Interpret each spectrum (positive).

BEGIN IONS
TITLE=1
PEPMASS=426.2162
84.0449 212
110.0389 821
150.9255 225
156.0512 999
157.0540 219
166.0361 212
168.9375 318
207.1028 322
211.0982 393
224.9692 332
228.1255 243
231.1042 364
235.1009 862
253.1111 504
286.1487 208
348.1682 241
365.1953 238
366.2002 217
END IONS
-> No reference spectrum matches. No confident formula. Precursor loses C6H6 to 348.1682. Small ions: 84.0449 C4H6NO+. Possible markers: 84.0449 (glutamate or glutamine fragment). tR 10.0 min.

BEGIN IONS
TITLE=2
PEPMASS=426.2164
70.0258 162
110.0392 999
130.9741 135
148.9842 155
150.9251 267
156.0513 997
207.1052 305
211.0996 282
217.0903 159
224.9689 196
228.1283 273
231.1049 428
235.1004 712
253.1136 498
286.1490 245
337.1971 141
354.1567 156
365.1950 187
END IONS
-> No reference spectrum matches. No confident formula. tR 9.9 min.

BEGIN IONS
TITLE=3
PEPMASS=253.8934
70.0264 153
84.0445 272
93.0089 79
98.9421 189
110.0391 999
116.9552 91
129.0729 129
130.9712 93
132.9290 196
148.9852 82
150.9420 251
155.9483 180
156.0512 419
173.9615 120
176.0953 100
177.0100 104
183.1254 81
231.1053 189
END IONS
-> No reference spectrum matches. No confident formula. tR 9.9 min.

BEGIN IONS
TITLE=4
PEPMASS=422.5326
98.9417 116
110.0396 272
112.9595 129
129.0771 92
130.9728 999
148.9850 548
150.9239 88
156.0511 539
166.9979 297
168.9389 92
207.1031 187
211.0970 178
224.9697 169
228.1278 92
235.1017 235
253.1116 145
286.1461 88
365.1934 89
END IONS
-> Reads as inorganic or metal-containing ion. This scan alone may not settle the call. (p = 0.78). tR 9.9 min.

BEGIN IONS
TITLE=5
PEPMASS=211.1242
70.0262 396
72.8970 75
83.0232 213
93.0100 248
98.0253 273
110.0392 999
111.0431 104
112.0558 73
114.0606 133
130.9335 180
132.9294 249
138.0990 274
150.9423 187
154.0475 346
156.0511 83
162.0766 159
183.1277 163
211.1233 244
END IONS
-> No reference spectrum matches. No confident formula. Precursor loses CO to 183.1277. tR 10.0 min.

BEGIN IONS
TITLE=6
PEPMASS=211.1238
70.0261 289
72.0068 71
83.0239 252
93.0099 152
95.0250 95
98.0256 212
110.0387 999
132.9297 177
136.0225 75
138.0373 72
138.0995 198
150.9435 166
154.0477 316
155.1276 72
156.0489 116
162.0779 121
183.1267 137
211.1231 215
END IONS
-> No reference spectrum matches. No confident formula. tR 10.0 min.

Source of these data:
Species: Paenibacillus
Mass spectrometer: impact HD
Preparation in this study: Culture extracts by C18 SPE eluted with methanol; UltiMate 3000 UPLC, Kinetex C18 column (50x2.1 mm), Bruker maXis Impact Q-TOF, ESI positive mode.
Time: 48 h
Medium: BHI
Material: bacterial culture extract
Title: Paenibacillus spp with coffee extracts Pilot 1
